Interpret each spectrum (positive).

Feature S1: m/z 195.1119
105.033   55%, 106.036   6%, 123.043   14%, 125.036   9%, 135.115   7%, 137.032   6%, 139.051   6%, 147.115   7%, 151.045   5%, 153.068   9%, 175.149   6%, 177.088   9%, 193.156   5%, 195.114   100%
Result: Tentative composition C10H15N2O2+. This scan alone may not settle the call. (p = 0.72). RT = 3.8 min.
Annotated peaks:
105.033 C7H5O+ (C3H10N2O lost)
123.043 C7H7O2+ (C3H8N2 lost)
137.032 C6H5N2O2+ (C4H10 lost)
139.051 C6H7N2O2+ (C4H8 lost)
195.114 C10H15N2O2+ (precursor)

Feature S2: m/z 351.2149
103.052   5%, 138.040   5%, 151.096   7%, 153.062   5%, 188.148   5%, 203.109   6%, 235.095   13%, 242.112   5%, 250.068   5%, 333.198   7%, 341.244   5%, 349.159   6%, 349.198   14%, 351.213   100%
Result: Tentative composition C20H31O5+. This scan alone may not settle the call. RT = 3.4 min

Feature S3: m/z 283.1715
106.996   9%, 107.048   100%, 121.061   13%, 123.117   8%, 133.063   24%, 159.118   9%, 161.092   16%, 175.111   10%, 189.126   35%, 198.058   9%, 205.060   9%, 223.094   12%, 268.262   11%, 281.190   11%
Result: Tentative composition C19H23O2+. This scan alone may not settle the call. (p = 0.79). RT = 3.6 min.
Annotated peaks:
107.048 C7H7O+
123.117 C9H15+
133.063 C9H9O+
159.118 C12H15+
175.111 C12H15O+
189.126 C13H17O+ (C6H6O lost)

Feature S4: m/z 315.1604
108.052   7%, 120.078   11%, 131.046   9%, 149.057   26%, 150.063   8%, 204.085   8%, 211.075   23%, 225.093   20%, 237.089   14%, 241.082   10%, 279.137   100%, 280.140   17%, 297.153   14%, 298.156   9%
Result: Tentative composition C19H23O4+. (p = 0.80). RT = 2.7 min.
Annotated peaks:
211.075 C14H11O2+
237.089 C16H13O2+ (C3H10O2 lost)
241.082 C15H13O3+ (C4H10O lost)
279.137 C19H19O2+ (2 H2O lost)

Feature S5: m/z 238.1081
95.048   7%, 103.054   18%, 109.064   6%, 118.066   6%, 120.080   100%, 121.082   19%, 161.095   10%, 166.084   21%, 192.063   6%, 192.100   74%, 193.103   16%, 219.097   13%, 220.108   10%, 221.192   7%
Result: [M+H]+ of C12H15NO4; probably N-lactoyl-phenylalanine, CC(O)C(=O)NC(Cc1ccccc1)C(=O)O or a near isomer. Class: Carboxylic acids and derivatives. (p = 0.74). RT = 2.8 min.
Structure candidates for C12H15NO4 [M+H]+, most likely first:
N-lactoyl-phenylalanine, CC(O)C(=O)NC(Cc1ccccc1)C(=O)O, p=0.45
2-[(2-methoxyacetyl)amino]-3-phenylpropanoic acid, COCC(=O)NC(Cc1ccccc1)C(=O)O, p=0.06
2-(ethoxycarbonylamino)-3-phenylpropanoic acid, CCOC(=O)NC(Cc1ccccc1)C(=O)O, p=0.06
not listed, p=0.43
Annotated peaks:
95.048 C6H7O+
103.054 C8H7+
109.064 C7H9O+
118.066 C8H8N+
120.080 C8H10N+
161.095 C11H13O+ (CH3NO3 lost)
166.084 C9H12NO2+ (C3H4O2 lost)
192.063 C10H10NO3+ (C2H6O lost)
192.100 C11H14NO2+ (CH2O2 lost)

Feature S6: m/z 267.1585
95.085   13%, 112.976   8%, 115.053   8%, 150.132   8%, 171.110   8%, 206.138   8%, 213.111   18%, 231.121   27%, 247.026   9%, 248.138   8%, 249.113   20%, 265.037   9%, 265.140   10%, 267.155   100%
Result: Tentative composition C15H23O4+. This scan alone may not settle the call. RT = 2.6 min

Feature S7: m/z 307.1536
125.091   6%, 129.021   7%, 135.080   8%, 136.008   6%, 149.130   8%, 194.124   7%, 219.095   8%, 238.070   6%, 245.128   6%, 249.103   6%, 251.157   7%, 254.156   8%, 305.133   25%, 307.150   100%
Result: Tentative composition C15H24NaO5+. Another ion of the same compound would help confirm this. RT = 3.1 min

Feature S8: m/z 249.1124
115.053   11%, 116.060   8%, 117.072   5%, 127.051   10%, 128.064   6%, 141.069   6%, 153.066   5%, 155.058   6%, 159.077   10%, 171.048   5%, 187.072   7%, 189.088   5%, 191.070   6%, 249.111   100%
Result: Tentative composition C14H17O4+. RT = 2.9 min

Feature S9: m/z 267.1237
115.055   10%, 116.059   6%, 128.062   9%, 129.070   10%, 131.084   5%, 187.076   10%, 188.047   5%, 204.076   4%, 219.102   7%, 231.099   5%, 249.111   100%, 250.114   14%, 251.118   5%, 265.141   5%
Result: Tentative composition C14H19O5+. This scan alone may not settle the call. (p = 0.53). RT = 2.7 min.
Annotated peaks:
115.055 C9H7+
129.070 C10H9+
131.084 C10H11+
187.076 C12H11O2+ (C2H8O3 lost)
219.102 C13H15O3+ (CH4O2 lost)
231.099 C14H15O3+ (2 H2O lost)
249.111 C14H17O4+ (H2O lost)

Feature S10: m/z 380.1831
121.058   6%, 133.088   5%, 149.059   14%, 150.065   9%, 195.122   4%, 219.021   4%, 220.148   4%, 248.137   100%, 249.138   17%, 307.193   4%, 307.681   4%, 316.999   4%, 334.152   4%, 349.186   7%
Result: [M+H]+ of C18H25N3O6, probably CCCCCC(=O)Cc1cnc2ccn(C3OC(CO)C(O)C3O)c(=O)n12. (p = 0.72). RT = 3.1 min.
Structure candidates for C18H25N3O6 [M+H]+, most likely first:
CCCCCC(=O)Cc1cnc2ccn(C3OC(CO)C(O)C3O)c(=O)n12, p=0.72
not listed, p=0.28
Annotated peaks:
149.059 C9H9O2+
150.065 C7H8N3O+
248.137 C13H18N3O2+ (*n1ccc2ncc(CC(=O)CCCCC)n2c1=O)

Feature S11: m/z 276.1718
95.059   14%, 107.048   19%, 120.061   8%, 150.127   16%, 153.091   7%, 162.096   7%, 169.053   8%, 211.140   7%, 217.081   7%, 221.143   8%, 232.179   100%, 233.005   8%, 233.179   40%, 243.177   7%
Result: Tentative composition C15H22N3O2+. This scan alone may not settle the call. (p = 0.89). RT = 3.2 min.
Structure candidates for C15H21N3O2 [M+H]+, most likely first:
CCCCCc1cccn1C(Cc1cnc[nH]1)C(=O)O (in silico), p=0.10
not listed, p=0.90
Annotated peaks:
95.059 C5H7N2+
107.048 C7H7O+
150.127 C10H16N+
153.091 C9H13O2+
232.179 C14H22N3+ (CO2 lost)

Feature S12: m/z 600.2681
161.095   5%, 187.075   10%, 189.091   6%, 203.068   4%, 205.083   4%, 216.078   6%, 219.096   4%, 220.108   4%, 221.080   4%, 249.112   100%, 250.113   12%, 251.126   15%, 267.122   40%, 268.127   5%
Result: Tentatively Lyoniresinol 9'-glucoside, COc1cc(C2c3c(cc(OC)c(O)c3OC)CC(CO)C2COC2OC(CO)C(O)C(O)C2O)cc(OC)c1O or a related isomer (C28H38O13, [M+NH4]+). Class: Lignan glycosides. (p = 0.54). RT = 2.7 min.
Structure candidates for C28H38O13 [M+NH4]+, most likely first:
Lyoniresinol 9'-glucoside, COc1cc(C2c3c(cc(OC)c(O)c3OC)CC(CO)C2COC2OC(CO)C(O)C(O)C2O)cc(OC)c1O, p=0.54
Lyoniresinol 9-glucoside, COc1cc(C2c3c(cc(OC)c(O)c3OC)CC(COC3OC(CO)C(O)C(O)C3O)C2CO)cc(OC)c1O, p=0.17
not listed, p=0.29
Annotated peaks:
161.095 C11H13O+
187.075 C12H11O2+
189.091 C12H13O2+
205.083 C12H13O3+
216.078 C16H10N+
249.112 C14H17O4+
251.126 C14H19O4+
267.122 C14H19O5+

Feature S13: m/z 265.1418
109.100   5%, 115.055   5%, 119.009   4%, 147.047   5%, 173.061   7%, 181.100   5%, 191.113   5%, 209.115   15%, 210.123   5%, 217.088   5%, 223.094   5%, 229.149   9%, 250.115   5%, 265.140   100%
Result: Tentative composition C15H21O4+. This scan alone may not settle the call. RT = 3.1 min

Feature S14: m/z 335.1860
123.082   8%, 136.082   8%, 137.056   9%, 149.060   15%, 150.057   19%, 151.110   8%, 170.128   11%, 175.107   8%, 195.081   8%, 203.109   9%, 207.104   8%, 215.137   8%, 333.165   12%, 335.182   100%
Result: Tentative composition C17H28NaO5+. Another ion of the same compound would help confirm this. RT = 3.7 min

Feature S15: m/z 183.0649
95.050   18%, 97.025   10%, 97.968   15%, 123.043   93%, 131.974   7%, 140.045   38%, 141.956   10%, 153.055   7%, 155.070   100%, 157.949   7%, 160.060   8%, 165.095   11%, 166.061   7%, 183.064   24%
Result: [M+H]+ of C9H10O4, probably Syringaldehyde, COc1cc(C=O)cc(OC)c1O. (p = 0.77). RT = 2.6 min.
Structure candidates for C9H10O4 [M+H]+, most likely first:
Syringaldehyde, COc1cc(C=O)cc(OC)c1O, p=0.77
not listed, p=0.23
Annotated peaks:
95.050 C6H7O+ (C3H4O3 lost)
123.043 C7H7O2+ (C2H4O2 lost)
153.055 C8H9O3+ (CH2O lost)
155.070 C8H11O3+ (CO lost)
183.064 C9H11O4+ (precursor)

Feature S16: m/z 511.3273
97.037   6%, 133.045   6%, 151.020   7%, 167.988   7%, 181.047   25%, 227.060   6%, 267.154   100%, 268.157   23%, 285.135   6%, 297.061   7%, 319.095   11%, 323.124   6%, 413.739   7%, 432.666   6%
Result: Composition C26H48NaO8+; not identified further. This scan alone may not settle the call. (p = 0.90). RT = 3.0 min.
Annotated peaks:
267.154 C13H24NaO4+
285.135 C14H21O6+

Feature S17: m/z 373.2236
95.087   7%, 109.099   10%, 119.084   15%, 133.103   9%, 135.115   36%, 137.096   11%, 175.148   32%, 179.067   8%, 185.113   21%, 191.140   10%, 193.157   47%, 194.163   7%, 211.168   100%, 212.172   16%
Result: Tentatively CC1=C(CCC(C)OC2OC(CO)C(O)C(O)C2O)C(C)(C)CC(=O)C1 or a related isomer (C19H32O7, [M+H]+). (p = 0.53). RT = 3.1 min.
Structure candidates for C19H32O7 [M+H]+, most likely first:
CC1=C(CCC(C)OC2OC(CO)C(O)C(O)C2O)C(C)(C)CC(=O)C1, p=0.53
not listed, p=0.47
Annotated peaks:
95.087 C7H11+
109.099 C8H13+
119.084 C9H11+
135.115 C10H15+
137.096 C9H13O+
175.148 C13H19+
191.140 C13H19O+
193.157 C13H21O+
211.168 C13H23O2+

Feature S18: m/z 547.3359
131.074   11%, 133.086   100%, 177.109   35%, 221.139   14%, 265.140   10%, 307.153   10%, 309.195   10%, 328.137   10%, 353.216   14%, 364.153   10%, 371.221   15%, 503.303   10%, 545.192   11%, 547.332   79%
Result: [M+H]+ of C24H50O13; best candidate, uncertain: dodecaethylene glycol, OCCOCCOCCOCCOCCOCCOCCOCCOCCOCCOCCOCCO. (p = 0.63). RT = 2.9 min.
Structure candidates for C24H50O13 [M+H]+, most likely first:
dodecaethylene glycol, OCCOCCOCCOCCOCCOCCOCCOCCOCCOCCOCCOCCO, p=0.63
not listed, p=0.37
Annotated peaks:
133.086 C6H13O3+
177.109 C8H17O4+
221.139 C10H21O5+
265.140 C15H21O4+
353.216 C16H33O8+
503.303 C22H47O12+ (C2H4O lost)
547.332 C24H51O13+ (precursor)

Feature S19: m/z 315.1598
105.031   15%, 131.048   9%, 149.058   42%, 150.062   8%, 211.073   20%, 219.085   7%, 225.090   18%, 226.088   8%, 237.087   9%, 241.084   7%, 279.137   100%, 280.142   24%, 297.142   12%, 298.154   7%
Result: Ion C19H23O4+, likely [M+H]+ of C19H22O4; structure open. (p = 0.79). RT = 3.4 min.
Annotated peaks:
131.048 C9H7O+
149.058 C9H9O2+
211.073 C14H11O2+
225.090 C15H13O2+ (C4H10O2 lost)
241.084 C15H13O3+ (C4H10O lost)
279.137 C19H19O2+ (2 H2O lost)

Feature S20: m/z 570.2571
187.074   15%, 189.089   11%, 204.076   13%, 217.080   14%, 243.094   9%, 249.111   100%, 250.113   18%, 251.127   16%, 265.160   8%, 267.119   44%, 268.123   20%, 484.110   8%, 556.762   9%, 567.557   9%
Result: Ion C27H40NO12+, likely [M+NH4]+ of C27H36O12; structure open. (p = 0.83). RT = 2.8 min.
Structure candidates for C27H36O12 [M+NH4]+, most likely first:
Lyoniside, COc1cc(C2c3c(cc(OC)c(O)c3OC)CC(CO)C2COC2OCC(O)C(O)C2O)cc(OC)c1O, p=0.09
COc1cc(C2c3c(cc(OC)c(OC4OCC(O)C(O)C4O)c3OC)CC(CO)C2CO)cc(OC)c1O, p=0.06
COc1cc(C2c3c(cc(OC)c(O)c3OC)CC(CO)C2COC2OC(CO)C(O)C2O)cc(OC)c1O, p=0.05
not listed, p=0.80
Annotated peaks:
187.074 C12H11O2+
189.089 C12H13O2+
249.111 C14H17O4+
251.127 C14H19O4+
267.119 C14H19O5+

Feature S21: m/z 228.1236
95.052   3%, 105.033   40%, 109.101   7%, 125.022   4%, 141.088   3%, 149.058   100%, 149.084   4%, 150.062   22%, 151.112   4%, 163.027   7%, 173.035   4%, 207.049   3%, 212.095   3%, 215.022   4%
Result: [M+NH4]+ of C11H14O4, probably 2-(2-Hydroxyethoxy)ethyl benzoate, O=C(OCCOCCO)c1ccccc1. Class: Benzene and substituted derivatives. (p = 0.80). RT = 3.3 min.
Structure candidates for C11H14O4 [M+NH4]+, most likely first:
2-(2-Hydroxyethoxy)ethyl benzoate, O=C(OCCOCCO)c1ccccc1, p=0.80
not listed, p=0.20
Annotated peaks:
105.033 C7H5O+ benzoyl
109.101 C8H13+
149.058 C9H9O2+ (*CCOC(=O)c1ccccc1)
151.112 C10H15O+ (CH3NO3 lost)

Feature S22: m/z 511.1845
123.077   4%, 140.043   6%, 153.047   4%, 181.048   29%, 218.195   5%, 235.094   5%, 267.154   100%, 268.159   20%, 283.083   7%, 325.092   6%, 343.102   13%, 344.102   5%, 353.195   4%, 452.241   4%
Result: Ion C24H31O12+, likely [M+H]+ of C24H30O12; structure open. Much of the strong signal is not assigned to this ion. RT = 3.0 min

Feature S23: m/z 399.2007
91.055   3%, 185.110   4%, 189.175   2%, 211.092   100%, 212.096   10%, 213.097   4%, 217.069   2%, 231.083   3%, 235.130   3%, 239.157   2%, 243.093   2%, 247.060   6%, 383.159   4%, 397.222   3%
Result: Tentative composition C18H32NaO8+. Another ion of the same compound would help confirm this. (p = 0.74). RT = 3.1 min.
Annotated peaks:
211.092 C9H16NaO4+

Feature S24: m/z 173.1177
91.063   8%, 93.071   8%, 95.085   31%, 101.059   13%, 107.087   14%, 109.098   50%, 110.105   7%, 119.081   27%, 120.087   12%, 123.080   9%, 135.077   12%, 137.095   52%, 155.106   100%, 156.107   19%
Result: Tentative composition C9H17O3+. This scan alone may not settle the call. (p = 0.68). RT = 3.7 min.
Annotated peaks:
93.071 C7H9+ (C2H8O3 lost)
95.085 C7H11+ (C2H6O3 lost)
101.059 C5H9O2+ (C4H8O lost)
107.087 C8H11+ (CH6O3 lost)
123.080 C8H11O+ (CH6O2 lost)
137.095 C9H13O+ (2 H2O lost)
155.106 C9H15O2+ (H2O lost)

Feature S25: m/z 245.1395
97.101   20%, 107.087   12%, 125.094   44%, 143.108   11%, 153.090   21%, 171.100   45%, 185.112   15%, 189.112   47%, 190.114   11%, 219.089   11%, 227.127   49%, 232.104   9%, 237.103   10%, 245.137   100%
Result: A weak lead: MG 9:1;O2, C12H22O6, [M+H-H2O]+. RT = 3.0 min

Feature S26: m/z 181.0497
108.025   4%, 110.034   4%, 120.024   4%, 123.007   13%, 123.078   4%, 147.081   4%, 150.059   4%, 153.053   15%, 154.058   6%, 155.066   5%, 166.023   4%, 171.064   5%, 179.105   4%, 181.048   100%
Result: Tentative composition C9H9O4+. RT = 2.8 min

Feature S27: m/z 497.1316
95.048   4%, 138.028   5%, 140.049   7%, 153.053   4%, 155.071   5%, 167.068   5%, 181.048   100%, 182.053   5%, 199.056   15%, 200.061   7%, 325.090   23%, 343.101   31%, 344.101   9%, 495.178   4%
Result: Ion C22H25O13+, likely [M+H]+ of C22H24O13; structure open. (p = 0.72). RT = 2.9 min.
Structure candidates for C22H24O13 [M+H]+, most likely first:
COc1cc(C(=O)OCC2OC(Oc3cc(C(=O)O)ccc3O)C(O)C(O)C2O)cc(OC)c1O, p=0.11
COc1cc(C(=O)OCC2OC(Oc3ccc(O)c(C(=O)O)c3)C(O)C(O)C2O)cc(OC)c1O, p=0.11
COc1cc(C(=O)OCC2OC(Oc3ccc(C(=O)O)cc3O)C(O)C(O)C2O)cc(OC)c1O (in silico), p=0.04
not listed, p=0.74
Annotated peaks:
95.048 C6H7O+
153.053 C8H9O3+
155.071 C8H11O3+
167.068 C9H11O3+
181.048 C9H9O4+
325.090 C15H17O8+
343.101 C15H19O9+

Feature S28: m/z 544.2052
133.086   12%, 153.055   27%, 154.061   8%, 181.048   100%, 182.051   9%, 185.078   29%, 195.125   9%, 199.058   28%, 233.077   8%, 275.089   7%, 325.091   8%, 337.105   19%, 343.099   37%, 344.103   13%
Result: Tentative composition C24H34NO13+. This scan alone may not settle the call. (p = 0.78). RT = 3.2 min.
Structure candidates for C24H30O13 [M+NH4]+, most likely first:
COc1cc(C(=O)OCC2OC(Oc3cc(OC)c(OC)c(OC)c3)C(O)C(O)C2O)cc(OC)c1O, p=0.15
not listed, p=0.85
Annotated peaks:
133.086 C6H13O3+
153.055 C8H9O3+
181.048 C9H9O4+
185.078 C9H13O4+
199.058 C9H11O5+
233.077 C13H13O4+
275.089 C15H15O5+
325.091 C15H17O8+
343.099 C15H19O9+

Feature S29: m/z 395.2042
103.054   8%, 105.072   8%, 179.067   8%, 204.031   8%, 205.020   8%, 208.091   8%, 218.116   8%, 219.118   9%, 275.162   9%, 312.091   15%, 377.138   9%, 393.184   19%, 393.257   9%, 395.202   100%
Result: Tentative composition C19H32NaO7+. Another ion of the same compound would help confirm this. RT = 3.1 min

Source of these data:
Organism: Homo sapiens
MS platform: maXis
This injection: material: skin swab
Title: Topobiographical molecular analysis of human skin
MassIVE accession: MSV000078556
